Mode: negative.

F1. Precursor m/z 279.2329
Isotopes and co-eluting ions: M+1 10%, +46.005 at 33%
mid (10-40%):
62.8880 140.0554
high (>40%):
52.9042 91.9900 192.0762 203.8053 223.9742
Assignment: Best ion formula, uncertain: C18H31O2-. Much of the strong signal is not assigned to this ion. Elutes at 14.5 min. Energy setting: 53.

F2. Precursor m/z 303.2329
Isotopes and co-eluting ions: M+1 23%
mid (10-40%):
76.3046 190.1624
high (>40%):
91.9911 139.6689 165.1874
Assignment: Best ion formula, uncertain: C20H31O2-. Much of the strong signal is not assigned to this ion. Elutes at 14.6 min. Energy setting: 53.

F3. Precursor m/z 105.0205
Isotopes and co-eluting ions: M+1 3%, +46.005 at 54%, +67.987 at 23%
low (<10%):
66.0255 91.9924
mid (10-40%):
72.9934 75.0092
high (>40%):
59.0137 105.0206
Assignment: Neutral losses: CH2O to 75.0092, CH4O to 72.9934. Small ions: 75.0092 C2H3O3-, 72.9934 C2HO3-, 59.0137 C2H3O2-. No confident formula. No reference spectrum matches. Elutes at 14.7 min. Energy setting: 53.

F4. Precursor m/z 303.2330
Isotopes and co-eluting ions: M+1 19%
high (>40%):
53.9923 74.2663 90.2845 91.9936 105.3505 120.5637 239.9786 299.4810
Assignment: Best ion formula, uncertain: C20H31O2-. Much of the strong signal is not assigned to this ion. Elutes at 15.0 min. Energy setting: 53.

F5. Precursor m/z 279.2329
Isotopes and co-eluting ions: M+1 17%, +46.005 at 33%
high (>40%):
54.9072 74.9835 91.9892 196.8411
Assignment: Best ion formula, uncertain: C18H31O2-. Much of the strong signal is not assigned to this ion. Elutes at 15.4 min. Energy setting: 53.

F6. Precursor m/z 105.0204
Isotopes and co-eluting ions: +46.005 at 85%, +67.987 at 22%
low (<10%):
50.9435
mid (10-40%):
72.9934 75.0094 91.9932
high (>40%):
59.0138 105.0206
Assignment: Neutral losses: CH2O to 75.0094, CH4O to 72.9934. Small ions: 72.9934 C2HO3-, 59.0138 C2H3O2-. No confident formula. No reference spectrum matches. Elutes at 15.6 min. Energy setting: 53.

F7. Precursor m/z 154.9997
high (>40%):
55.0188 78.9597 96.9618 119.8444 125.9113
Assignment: Likely inorganic or metal-containing ion. (p = 0.65). Elutes at 15.8 min. Energy setting: 53.

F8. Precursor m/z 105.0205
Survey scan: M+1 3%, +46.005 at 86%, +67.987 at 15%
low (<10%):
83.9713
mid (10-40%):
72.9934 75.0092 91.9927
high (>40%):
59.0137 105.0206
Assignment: Neutral losses: CH2O to 75.0092, CH4O to 72.9934. Small ions: 75.0092 C2H3O3-, 72.9934 C2HO3-, 59.0137 C2H3O2-. No confident formula. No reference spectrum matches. Elutes at 16.0 min. Energy setting: 53.

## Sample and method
Species: Mus musculus
MS platform: Thermo Q Exactive Orbitrap
Preparation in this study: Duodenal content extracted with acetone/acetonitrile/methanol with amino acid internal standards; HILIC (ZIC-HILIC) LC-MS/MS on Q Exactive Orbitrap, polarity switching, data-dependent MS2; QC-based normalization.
Run details: material: duodenum intestinal content; time: 4 h after injection; treatment: vehicle (saline); treatment group: Vehicle; chromatography: HILIC; Merck SeQuant ZIC-HILIC (150 x 2.1 mm, 5 µm)
Title: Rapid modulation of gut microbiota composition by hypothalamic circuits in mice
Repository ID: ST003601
